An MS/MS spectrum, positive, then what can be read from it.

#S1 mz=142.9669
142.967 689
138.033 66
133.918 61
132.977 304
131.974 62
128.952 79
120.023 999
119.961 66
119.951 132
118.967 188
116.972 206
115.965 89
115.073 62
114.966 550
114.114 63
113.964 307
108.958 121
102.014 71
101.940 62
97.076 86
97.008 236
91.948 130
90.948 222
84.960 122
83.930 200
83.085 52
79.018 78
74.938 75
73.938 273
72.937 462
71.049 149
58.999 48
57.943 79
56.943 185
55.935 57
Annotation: Reads as inorganic or metal-containing ion. RT 12.2 min.

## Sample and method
Source given for the study: environmental samples
Instrument: Q Exactive
Run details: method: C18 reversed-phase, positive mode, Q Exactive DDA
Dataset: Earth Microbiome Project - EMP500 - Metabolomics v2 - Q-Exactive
